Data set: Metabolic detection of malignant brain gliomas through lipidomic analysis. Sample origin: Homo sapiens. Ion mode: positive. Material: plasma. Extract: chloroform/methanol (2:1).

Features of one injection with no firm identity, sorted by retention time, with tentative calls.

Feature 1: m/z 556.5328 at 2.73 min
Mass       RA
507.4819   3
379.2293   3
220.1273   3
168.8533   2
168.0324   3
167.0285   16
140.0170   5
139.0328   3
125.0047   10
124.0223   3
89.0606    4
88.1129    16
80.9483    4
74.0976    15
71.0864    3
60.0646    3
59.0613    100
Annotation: Fragments with one fitting formula: 88.1129 C5H14N+, 74.0976 C4H12N+, 59.0613 C2H7N2+.

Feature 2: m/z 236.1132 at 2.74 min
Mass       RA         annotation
219.0484   9
196.1711   3
194.1543   9
177.0546   3
160.0683   2
159.0652   100        C7H11O4+ (loss of C2H7NO2)
117.0555   3
113.0600   11         C6H9O2+ (loss of C3H9NO4)
104.0712   12
86.0971    3
57.0707    2
57.0343    5          C3H5O+ (loss of C6H13NO5)
Annotation: [M+NH4]+ of C9H14O6; probably triacetin, CC(=O)OCC(COC(C)=O)OC(C)=O or a near isomer. (p = 0.84).
Structure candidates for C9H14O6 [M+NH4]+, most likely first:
triacetin, CC(=O)OCC(COC(C)=O)OC(C)=O 0.42
1,1-diacetyloxypropan-2-yl acetate, CC(=O)OC(C)C(OC(C)=O)OC(C)=O 0.04
none of these 0.54

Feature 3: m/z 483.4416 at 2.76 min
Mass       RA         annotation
383.9096   4
339.9068   3
297.2431   16         C18H33O3+ (loss of C12H26O)
189.1584   3
147.0653   19         C6H11O4+
145.9189   3
129.0546   28         C6H9O3+
127.1039   3
111.0447   24         C6H7O2+
101.0603   35         C5H9O2+
99.1173    4          C7H15+
96.0735    3
91.9293    7
89.0602    5
87.0243    3
85.1018    51         C6H13+
83.0500    4
71.0864    52         C5H11+
59.0612    100
57.0708    45         C4H9+
55.0551    3
Annotation: Likely formula C30H58O4 ([M+H]+, ion C30H59O4+). Likely class: Fatty Acyls. This scan alone may not settle the call. (p = 0.91).
Structure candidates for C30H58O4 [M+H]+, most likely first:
bis(10-methylundecyl) hexanedioate, CC(C)CCCCCCCCCOC(=O)CCCCC(=O)OCCCCCCCCCC(C)C 0.21
didodecyl hexanedioate, CCCCCCCCCCCCOC(=O)CCCCC(=O)OCCCCCCCCCCCC 0.08
bis(2-ethyldecyl) hexanedioate, CCCCCCCCC(CC)COC(=O)CCCCC(=O)OCC(CC)CCCCCCCC 0.04
bis(2-butyloctyl) hexanedioate, CCCCCCC(CCCC)COC(=O)CCCCC(=O)OCC(CCCC)CCCCCC 0.04
none of these 0.63

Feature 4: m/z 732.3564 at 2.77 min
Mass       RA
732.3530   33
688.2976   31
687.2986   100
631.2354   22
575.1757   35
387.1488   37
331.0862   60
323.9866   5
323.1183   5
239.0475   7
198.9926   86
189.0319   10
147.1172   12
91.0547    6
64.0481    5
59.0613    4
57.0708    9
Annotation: Precursor loses C2H7N to 687.2986. Fragments with one fitting formula: 147.1172 C11H15+, 91.0547 C7H7+, 57.0708 C4H9+.

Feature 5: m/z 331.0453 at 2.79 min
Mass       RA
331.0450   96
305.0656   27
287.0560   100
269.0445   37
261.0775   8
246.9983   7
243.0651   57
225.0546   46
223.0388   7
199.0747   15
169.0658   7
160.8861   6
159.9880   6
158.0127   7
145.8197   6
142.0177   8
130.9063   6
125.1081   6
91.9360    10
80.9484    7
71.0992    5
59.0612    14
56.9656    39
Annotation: Precursor loses CO2 to 287.0560. Fragments with one fitting formula: 125.1081 C7H13N2+, 59.0612 C2H7N2+.

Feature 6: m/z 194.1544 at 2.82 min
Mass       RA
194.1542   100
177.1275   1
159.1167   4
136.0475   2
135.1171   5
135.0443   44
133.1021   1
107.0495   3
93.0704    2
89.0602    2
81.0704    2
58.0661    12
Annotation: Likely formula C12H19NO ([M+H]+, ion C12H20NO+).

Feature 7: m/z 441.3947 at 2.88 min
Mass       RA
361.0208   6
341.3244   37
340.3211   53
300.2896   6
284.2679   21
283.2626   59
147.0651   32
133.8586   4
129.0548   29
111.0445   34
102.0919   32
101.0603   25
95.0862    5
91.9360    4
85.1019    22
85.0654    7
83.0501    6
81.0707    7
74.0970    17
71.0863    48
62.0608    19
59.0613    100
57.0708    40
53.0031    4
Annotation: Composition C27H53O4+; not identified further. This scan alone may not settle the call.

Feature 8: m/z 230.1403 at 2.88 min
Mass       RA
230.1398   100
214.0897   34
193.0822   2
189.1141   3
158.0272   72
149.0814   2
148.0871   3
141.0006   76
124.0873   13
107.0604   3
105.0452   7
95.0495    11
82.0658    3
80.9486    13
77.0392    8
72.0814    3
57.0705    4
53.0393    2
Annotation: Best ion formula, uncertain: C12H16N5+. This spectrum alone may not be enough to confirm it. Much of the strong signal is not assigned to this ion.

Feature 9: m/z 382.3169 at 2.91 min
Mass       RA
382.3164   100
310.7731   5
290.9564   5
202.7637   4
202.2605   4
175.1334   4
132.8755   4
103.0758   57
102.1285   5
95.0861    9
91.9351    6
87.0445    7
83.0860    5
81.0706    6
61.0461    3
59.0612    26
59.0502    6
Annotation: Tentative formulas, best first: C20H40N5O2+ (score 0.15, explains 62%). Fragments with one fitting formula: 103.0758 C5H11O2+, 102.1285 C6H16N+, 95.0861 C7H11+, 87.0445 C4H7O2+, 83.0860 C6H11+, 81.0706 C6H9+, 59.0612 C2H7N2+, 59.0502 C3H7O+.

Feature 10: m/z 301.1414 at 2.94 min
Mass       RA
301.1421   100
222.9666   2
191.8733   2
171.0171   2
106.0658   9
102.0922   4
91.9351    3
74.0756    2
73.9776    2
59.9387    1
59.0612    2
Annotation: Composition C16H22NaO4+; not identified further. Possibly formed in the source.

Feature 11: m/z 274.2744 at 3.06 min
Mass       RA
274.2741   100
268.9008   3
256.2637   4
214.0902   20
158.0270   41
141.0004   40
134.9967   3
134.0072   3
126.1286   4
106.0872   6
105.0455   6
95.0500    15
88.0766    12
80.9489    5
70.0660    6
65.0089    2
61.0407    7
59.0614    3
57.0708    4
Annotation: Composition C16H36NO2+; not identified further.

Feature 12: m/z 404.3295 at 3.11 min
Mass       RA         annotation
369.3560   16
368.3526   81         C23H46NO2+ (loss of HCl)
337.3297   17
336.3263   100        C22H42NO+ (loss of CH5ClO)
320.3033   8
319.2997   40
301.2894   15
147.1170   8          C11H15+
137.1326   7          C10H17+
135.1172   10         C10H15+
133.1015   8          C10H13+
123.1171   13         C9H15+
121.1016   11         C9H13+
119.0859   7          C9H11+
114.0919   9          C6H12NO+
111.1173   11         C8H15+
109.1017   26         C8H13+
107.0861   11         C8H11+
97.1018    29         C7H13+
95.0862    45         C7H11+
93.0705    9          C7H9+
83.0863    38         C6H11+
81.0706    38         C6H9+
71.0863    10         C5H11+
69.0707    44         C5H9+
67.0550    22         C5H7+
57.0708    10         C4H9+
55.0552    12         C4H7+
Annotation: Best ion formula, uncertain: C23H47ClNO2+. (p = 0.52)

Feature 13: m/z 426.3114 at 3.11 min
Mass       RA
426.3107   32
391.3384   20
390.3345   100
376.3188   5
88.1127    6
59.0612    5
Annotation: Fragments with one fitting formula: 88.1127 C5H14N+, 59.0612 C2H7N2+.

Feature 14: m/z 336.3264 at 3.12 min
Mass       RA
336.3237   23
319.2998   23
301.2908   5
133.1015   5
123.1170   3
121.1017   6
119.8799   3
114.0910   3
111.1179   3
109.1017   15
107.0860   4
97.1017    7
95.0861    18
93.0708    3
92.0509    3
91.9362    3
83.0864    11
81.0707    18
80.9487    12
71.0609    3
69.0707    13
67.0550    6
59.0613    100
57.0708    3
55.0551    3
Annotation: Composition C22H42NO+; not identified further. This scan alone may not settle the call.

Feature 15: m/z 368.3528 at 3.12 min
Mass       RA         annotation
368.3523   100        C23H46NO2+ (precursor)
336.3255   45
324.0021   18
280.2513   5
264.9881   18
249.9194   4
239.0111   4
129.8259   5
121.0364   4
112.1185   3
111.1170   4          C8H15+
109.1021   4          C8H13+
97.1018    18         C7H13+
95.0861    17         C7H11+
93.0704    4          C7H9+
89.1158    5
88.1127    29         C5H14N+
83.0861    23         C6H11+
81.0707    13         C6H9+
80.9485    4
71.0863    4          C5H11+
69.0706    21         C5H9+
67.0549    5          C5H7+
66.9473    4
59.0613    16
57.0708    6          C4H9+
55.0552    4          C4H7+
Annotation: Likely formula C23H45NO2 ([M+H]+, ion C23H46NO2+). (p = 0.88)

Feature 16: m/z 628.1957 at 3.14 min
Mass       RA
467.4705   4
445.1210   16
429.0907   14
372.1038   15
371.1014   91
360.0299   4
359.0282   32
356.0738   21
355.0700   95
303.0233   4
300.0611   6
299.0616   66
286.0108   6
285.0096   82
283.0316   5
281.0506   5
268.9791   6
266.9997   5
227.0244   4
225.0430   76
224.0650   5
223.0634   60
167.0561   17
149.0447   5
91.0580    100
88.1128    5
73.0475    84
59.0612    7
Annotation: Likely siloxane background ion. (p = 0.95)

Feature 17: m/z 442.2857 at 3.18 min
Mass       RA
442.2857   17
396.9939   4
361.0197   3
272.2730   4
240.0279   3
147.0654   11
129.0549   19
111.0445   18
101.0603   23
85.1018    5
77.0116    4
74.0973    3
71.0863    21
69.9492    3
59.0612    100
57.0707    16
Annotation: Fragments with one fitting formula: 101.0603 C5H9O2+, 71.0863 C5H11+, 59.0612 C2H7N2+, 57.0707 C4H9+.

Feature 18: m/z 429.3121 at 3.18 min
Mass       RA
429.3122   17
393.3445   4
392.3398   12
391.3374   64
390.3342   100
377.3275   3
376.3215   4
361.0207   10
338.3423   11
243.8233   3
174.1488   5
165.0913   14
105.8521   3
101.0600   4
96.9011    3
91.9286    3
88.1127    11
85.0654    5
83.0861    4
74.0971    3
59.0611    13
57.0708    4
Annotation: Fragments with one fitting formula: 88.1127 C5H14N+, 59.0611 C2H7N2+.

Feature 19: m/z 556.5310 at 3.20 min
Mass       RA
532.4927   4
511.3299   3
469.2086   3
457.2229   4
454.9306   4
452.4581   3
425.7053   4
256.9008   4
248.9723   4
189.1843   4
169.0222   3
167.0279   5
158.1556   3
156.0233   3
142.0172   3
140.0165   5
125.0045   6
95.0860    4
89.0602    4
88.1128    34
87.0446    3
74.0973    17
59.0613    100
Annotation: Fragments with one fitting formula: 88.1128 C5H14N+, 74.0973 C4H12N+, 59.0613 C2H7N2+.
